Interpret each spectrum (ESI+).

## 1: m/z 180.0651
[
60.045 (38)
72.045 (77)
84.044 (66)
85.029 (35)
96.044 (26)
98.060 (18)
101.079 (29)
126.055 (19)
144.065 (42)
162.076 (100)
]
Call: The ion is C9H10NO3+. This scan alone may not settle the call. Estimated probability 0.94. RT = 15 s.
Fragment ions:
m/z 126.055 C6H8NO2+ (loss of C3H2O)
m/z 98.060 C5H8NO+ (loss of C4H2O2)
m/z 96.044 C5H6NO+ (loss of C4H4O2)
m/z 85.029 C4H5O2+ (loss of C5H5NO)
m/z 84.044 C4H6NO+ (loss of C5H4O2)
m/z 72.045 C3H6NO+ (loss of C6H4O2)
m/z 60.045 C2H6NO+ (loss of C7H4O2)

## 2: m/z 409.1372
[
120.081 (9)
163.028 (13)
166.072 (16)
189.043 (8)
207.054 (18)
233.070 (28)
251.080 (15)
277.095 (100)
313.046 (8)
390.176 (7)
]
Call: Tentative composition C20H22N2NaO6+. Estimated probability 0.60. RT = 39 s.
Fragment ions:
m/z 277.095 C15H14N2NaO2+ (loss of C5H8O4)
m/z 120.081 C8H10N+

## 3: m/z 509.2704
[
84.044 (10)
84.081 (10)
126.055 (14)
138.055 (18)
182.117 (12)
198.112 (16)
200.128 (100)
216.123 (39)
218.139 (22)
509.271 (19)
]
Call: Formula candidates: C22H41N2O11+ (100% of fragment height); C23H45N2O6S2+ (100% of fragment height). If C22H41N2O11+: assigned ions: 218.139 C10H20NO4+, 216.123 C10H18NO4+, 200.128 C10H18NO3+, 198.112 C10H16NO3+, 182.117 C10H16NO2+, 138.055 C7H8NO2+, 126.055 C6H8NO2+, 84.081 C5H10N+, 84.044 C4H6NO+. RT = 37 s

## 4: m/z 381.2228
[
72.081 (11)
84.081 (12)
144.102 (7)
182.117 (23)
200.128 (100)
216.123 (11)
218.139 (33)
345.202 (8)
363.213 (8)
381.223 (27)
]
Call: Formula candidates: C16H33N2O8+ (90% of fragment height). If right, neutral C16H32N2O8, [M+H]+. If C16H33N2O8+: peaks explained: 363.213 C16H31N2O7+, 345.202 C16H29N2O6+, 218.139 C10H20NO4+, 216.123 C10H18NO4+, 200.128 C10H18NO3+, 182.117 C10H16NO2+, 144.102 C7H14NO2+, 84.081 C5H10N+, 72.081 C4H10N+. RT = 21 s

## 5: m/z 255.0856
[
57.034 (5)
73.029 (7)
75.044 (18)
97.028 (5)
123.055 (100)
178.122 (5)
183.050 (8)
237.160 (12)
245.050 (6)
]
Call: The ion is C12H15O6+. This scan alone may not settle the call. Much of the strong signal is not assigned to this ion. RT = 15 s

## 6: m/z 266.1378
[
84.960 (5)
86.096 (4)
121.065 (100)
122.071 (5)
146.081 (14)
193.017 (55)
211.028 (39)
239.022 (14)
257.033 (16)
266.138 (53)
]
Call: Tentative composition C14H20NO4+. RT = 33 s

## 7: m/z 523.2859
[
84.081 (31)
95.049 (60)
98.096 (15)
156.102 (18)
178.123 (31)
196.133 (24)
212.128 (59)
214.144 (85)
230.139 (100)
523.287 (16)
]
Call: Formula candidates: C23H43N2O11+ (97% of fragment height). If right, neutral C23H42N2O11, [M+H]+. If C23H43N2O11+: assigned ions: 230.139 C11H20NO4+, 214.144 C11H20NO3+, 212.128 C11H18NO3+, 196.133 C11H18NO2+, 178.123 C11H16NO+, 156.102 C8H14NO2+, 98.096 C6H12N+, 95.049 C6H7O+, 84.081 C5H10N+. RT = 29 s

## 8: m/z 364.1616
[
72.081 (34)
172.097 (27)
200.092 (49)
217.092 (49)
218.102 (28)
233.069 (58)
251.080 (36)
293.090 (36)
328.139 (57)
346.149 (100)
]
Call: Fragments with one fitting formula: 172.097 C8H14NO3+, 72.081 C4H10N+. RT = 32 s

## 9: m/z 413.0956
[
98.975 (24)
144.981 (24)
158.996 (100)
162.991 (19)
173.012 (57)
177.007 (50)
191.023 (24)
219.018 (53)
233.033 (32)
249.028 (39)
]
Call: Reads as metal adduct ion. Estimated probability 0.73. RT = 19 s

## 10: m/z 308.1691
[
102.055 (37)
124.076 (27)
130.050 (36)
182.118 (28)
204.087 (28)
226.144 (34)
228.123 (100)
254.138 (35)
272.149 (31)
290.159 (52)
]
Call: Tentative composition C13H26NO7+. This scan alone may not settle the call. Estimated probability 0.86. RT = 36 s.
Fragment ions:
m/z 290.159 C13H24NO6+ (loss of H2O)
m/z 272.149 C13H22NO5+ (loss of 2 H2O)
m/z 254.138 C13H20NO4+ (loss of 3 H2O)
m/z 228.123 C11H18NO4+ (loss of C2H8O3)
m/z 226.144 C12H20NO3+ (loss of CH6O4)
m/z 204.087 C8H14NO5+ (loss of C5H12O2)
m/z 182.118 C10H16NO2+ (loss of C3H10O5)
m/z 130.050 C5H8NO3+ (loss of C8H18O4)
m/z 124.076 C7H10NO+ (loss of C6H16O6)
m/z 102.055 C4H8NO2+

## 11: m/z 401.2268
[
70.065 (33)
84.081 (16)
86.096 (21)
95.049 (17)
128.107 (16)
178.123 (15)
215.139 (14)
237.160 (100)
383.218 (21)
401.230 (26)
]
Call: Tentative composition C19H33N2O7+. This ion alone may not settle the call. Estimated probability 0.57. RT = 38 s.
Fragment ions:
m/z 401.230 C19H33N2O7+ precursor
m/z 383.218 C19H31N2O6+ (loss of H2O)
m/z 237.160 C13H21N2O2+ (loss of C6H12O5)
m/z 215.139 C10H19N2O3+ (loss of C9H14O4)
m/z 178.123 C11H16NO+
m/z 128.107 C7H14NO+
m/z 95.049 C6H7O+
m/z 86.096 C5H12N+
m/z 84.081 C5H10N+
m/z 70.065 C4H8N+

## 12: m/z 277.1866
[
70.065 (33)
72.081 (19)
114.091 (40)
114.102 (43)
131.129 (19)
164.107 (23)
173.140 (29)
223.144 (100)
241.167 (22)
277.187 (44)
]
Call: Likely formula C11H24N4O4 ([M+H]+, ion C11H25N4O4+). This scan alone may not settle the call. Estimated probability 0.84. RT = 18 s.
Fragment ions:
m/z 277.187 C11H25N4O4+ precursor
m/z 173.140 C7H17N4O+ (loss of C4H8O3)
m/z 164.107 C10H14NO+ (loss of CH11N3O3)
m/z 131.129 C5H15N4+ (loss of C6H10O4)
m/z 114.102 C5H12N3+ (loss of C6H13NO4)
m/z 114.091 C6H12NO+ (loss of C5H13N3O3)
m/z 72.081 C4H10N+
m/z 70.065 C4H8N+

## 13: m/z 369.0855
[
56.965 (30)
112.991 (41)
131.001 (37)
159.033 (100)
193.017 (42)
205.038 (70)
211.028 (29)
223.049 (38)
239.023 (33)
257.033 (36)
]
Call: Formula candidates: C14H17N4O6S+ (88% of fragment height). RT = 35 s

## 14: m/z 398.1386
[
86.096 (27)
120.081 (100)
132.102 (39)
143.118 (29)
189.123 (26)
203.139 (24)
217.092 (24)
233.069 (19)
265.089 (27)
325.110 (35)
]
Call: Formula candidates: C17H24N3O6S+ (96% of fragment height). Fragments with one fitting formula: 143.118 C7H15N2O+, 132.102 C6H14NO2+, 120.081 C8H10N+, 86.096 C5H12N+. Possible markers: 120.081 (phenylalanine immonium), 86.096 (leucine or isoleucine immonium). RT = 32 s

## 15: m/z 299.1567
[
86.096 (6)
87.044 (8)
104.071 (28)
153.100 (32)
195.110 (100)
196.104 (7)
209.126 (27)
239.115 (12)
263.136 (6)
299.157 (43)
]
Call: Formula candidates: C12H24N2NaO5+ (87% of fragment height). Precursor loses C6H10O4 to 153.100. Fragments with one fitting formula: 104.071 C4H10NO2+, 87.044 C4H7O2+, 86.096 C5H12N+. RT = 20 s

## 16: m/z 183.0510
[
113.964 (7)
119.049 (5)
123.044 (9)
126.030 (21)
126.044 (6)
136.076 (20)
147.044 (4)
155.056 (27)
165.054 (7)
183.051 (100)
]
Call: Likely formula C6H6N4O3 ([M+H]+, ion C6H7N4O3+). RT = 26 s

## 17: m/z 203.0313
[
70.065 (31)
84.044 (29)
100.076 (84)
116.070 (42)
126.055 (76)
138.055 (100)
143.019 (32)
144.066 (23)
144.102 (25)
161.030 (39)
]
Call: Fragments with one fitting formula: 126.055 C6H8NO2+, 84.044 C4H6NO+, 70.065 C4H8N+. Possible markers: 84.044 (glutamate or glutamine fragment), 70.065 (proline immonium). RT = 17 s

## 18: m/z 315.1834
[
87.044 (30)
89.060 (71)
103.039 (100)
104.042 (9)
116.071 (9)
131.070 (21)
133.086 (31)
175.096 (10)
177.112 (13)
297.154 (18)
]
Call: Fragments with one fitting formula: 116.071 C5H10NO2+, 103.039 C4H7O3+, 89.060 C4H9O2+, 87.044 C4H7O2+. Possible markers: 89.060 (polyethylene glycol unit). RT = 38 s

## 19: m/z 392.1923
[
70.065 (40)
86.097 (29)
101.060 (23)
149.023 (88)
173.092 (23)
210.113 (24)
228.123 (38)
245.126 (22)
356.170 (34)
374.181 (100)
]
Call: Formula candidates: C18H26N5O5+ (85% of fragment height). Precursor loses H2O to 374.181, 2 H2O to 356.170. Fragments with one fitting formula: 173.092 C7H13N2O3+, 101.060 C5H9O2+, 86.097 C5H12N+, 70.065 C4H8N+. Possible markers: 86.097 (leucine or isoleucine immonium), 70.065 (proline immonium). RT = 39 s

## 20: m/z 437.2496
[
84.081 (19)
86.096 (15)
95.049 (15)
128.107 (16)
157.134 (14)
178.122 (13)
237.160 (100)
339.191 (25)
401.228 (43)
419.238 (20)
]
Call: Tentative composition C19H37N2O9+. This ion alone may not settle the call. Estimated probability 0.68. RT = 30 s.
Fragment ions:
m/z 419.238 C19H35N2O8+ (loss of H2O)
m/z 401.228 C19H33N2O7+ (loss of 2 H2O)
m/z 339.191 C17H27N2O5+ (loss of C2H10O4)
m/z 237.160 C13H21N2O2+
m/z 178.122 C11H16NO+
m/z 157.134 C8H17N2O+
m/z 128.107 C7H14NO+
m/z 95.049 C6H7O+
m/z 86.096 C5H12N+
m/z 84.081 C5H10N+

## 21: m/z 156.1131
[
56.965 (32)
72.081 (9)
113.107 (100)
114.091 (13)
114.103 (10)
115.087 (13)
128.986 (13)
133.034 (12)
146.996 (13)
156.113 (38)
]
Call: Likely formula C7H13N3O ([M+H]+, ion C7H14N3O+). Estimated probability 0.79. RT = 22 s.
Fragment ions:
m/z 156.113 C7H14N3O+ precursor
m/z 115.087 C5H11N2O+ (loss of C2H3N)
m/z 114.103 C5H12N3+ (loss of C2H2O)
m/z 114.091 C6H12NO+ (loss of CH2N2)
m/z 113.107 C6H13N2+ (loss of HNCO)
m/z 72.081 C4H10N+ (loss of C3H4N2O)

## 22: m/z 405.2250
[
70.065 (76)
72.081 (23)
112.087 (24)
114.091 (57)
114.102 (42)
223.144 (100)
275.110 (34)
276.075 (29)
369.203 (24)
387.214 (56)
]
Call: Precursor loses H2O to 387.214, 2 H2O to 369.203. Fragments with one fitting formula: 114.102 C5H12N3+, 114.091 C6H12NO+, 112.087 C5H10N3+, 72.081 C4H10N+, 70.065 C4H8N+. Possible markers: 70.065 (proline immonium). RT = 28 s

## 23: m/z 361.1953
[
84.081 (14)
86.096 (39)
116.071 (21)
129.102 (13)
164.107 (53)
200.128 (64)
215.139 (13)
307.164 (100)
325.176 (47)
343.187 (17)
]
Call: Tentative composition C16H29N2O7+. Estimated probability 0.56. RT = 38 s.
Fragment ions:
m/z 343.187 C16H27N2O6+ (loss of H2O)
m/z 325.176 C16H25N2O5+ (loss of 2 H2O)
m/z 307.164 C16H23N2O4+ (loss of 3 H2O)
m/z 215.139 C10H19N2O3+ (loss of C6H10O4)
m/z 200.128 C10H18NO3+ (loss of C6H11NO4)
m/z 164.107 C10H14NO+ (loss of C6H15NO6)
m/z 129.102 C6H13N2O+
m/z 116.071 C5H10NO2+
m/z 86.096 C5H12N+
m/z 84.081 C5H10N+

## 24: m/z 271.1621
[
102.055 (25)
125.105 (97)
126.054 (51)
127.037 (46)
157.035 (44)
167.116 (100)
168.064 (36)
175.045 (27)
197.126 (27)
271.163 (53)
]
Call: Likely formula C11H24N2O4 ([M+Na]+, ion C11H24N2NaO4+). This scan alone may not settle the call. Estimated probability 0.71. RT = 20 s.
Candidates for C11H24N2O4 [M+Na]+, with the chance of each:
CC1OC(NCCCCCN)C(O)C(O)C1O (in silico): 10%
something else: 90%
Fragment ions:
m/z 271.163 C11H24N2NaO4+ precursor
m/z 197.126 C8H18N2NaO2+ (loss of C3H6O2)
m/z 168.064 C6H11NNaO3+ (loss of C5H13NO)
m/z 167.116 C7H16N2NaO+ (loss of C4H8O3)
m/z 127.037 C4H8NaO3+ (loss of C7H16N2O)
m/z 126.054 C6H8NO2+ (loss of C5H16NNaO2)
m/z 125.105 C5H14N2Na+ (loss of C6H10O4)
m/z 102.055 C4H8NO2+ (loss of C7H16NNaO2)

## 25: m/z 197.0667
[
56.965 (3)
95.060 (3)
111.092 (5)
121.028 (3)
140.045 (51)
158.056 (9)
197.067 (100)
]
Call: Tentatively 1,7-dimethyluric acid, Cn1c(=O)[nH]c2[nH]c(=O)n(C)c2c1=O (C7H8N4O3, [M+H]+). Estimated probability 0.54. RT = 41 s.
Candidates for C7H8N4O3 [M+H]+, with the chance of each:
1,7-dimethyluric acid, Cn1c(=O)[nH]c2[nH]c(=O)n(C)c2c1=O: 54%
6,8-dihydroxy-3,7-dimethylpurin-2-one, Cn1c(=O)[nH]c(=O)c2c1[nH]c(=O)n2C: 3%
something else: 43%
Fragment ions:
m/z 197.067 C7H9N4O3+ precursor
m/z 158.056 C5H8N3O3+ (loss of C2HN)
m/z 140.045 C5H6N3O2+ (loss of C2H3NO)
m/z 95.060 C5H7N2+ (loss of C2H2N2O3)

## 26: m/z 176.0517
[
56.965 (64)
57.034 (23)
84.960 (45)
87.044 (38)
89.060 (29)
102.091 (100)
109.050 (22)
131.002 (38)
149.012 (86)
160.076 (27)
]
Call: Fragments with one fitting formula: 109.050 C3H9O4+. RT = 29 s

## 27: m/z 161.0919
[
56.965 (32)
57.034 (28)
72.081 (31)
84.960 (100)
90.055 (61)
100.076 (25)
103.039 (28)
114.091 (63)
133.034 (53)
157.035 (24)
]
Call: Likely formula C6H12N2O3 ([M+H]+, ion C6H13N2O3+). RT = 20 s

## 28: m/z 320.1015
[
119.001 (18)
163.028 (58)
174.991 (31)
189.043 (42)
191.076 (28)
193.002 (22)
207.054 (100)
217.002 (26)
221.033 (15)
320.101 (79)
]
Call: Formula candidates: C9H24NO7P2+ (72% of fragment height). RT = 24 s

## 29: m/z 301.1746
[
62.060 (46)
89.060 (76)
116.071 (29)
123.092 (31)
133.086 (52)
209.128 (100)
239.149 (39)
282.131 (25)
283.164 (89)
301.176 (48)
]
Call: Tentative composition C14H25N2O5+. This scan alone may not settle the call. Estimated probability 0.74. RT = 34 s.
Fragment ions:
m/z 301.176 C14H25N2O5+ precursor
m/z 283.164 C14H23N2O4+ (loss of H2O)
m/z 209.128 C11H17N2O2+ (loss of C3H8O3)
m/z 123.092 C7H11N2+ (loss of C7H14O5)
m/z 116.071 C5H10NO2+ (loss of C9H15NO3)
m/z 89.060 C4H9O2+
m/z 62.060 C2H8NO+

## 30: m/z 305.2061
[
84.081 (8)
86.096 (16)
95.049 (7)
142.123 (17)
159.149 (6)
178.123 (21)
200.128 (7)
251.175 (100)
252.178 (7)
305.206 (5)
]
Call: Tentative composition C14H29N2O5+. Estimated probability 0.68. RT = 26 s.
Fragment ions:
m/z 305.206 C14H29N2O5+ precursor
m/z 251.175 C14H23N2O2+ (loss of 3 H2O)
m/z 200.128 C10H18NO3+ (loss of C4H11NO2)
m/z 178.123 C11H16NO+ (loss of C3H13NO4)
m/z 159.149 C8H19N2O+ (loss of C6H10O4)
m/z 142.123 C8H16NO+ (loss of C6H13NO4)
m/z 95.049 C6H7O+
m/z 86.096 C5H12N+
m/z 84.081 C5H10N+

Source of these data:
Source: Homo sapiens
MS platform: Q Exactive
Study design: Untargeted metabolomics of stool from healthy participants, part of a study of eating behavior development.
Material: stool
Extract: ethanol-water (9:1)
Method: C18 RP-UHPLC, Q Exactive, positive mode
Clinical group: healthy
Study: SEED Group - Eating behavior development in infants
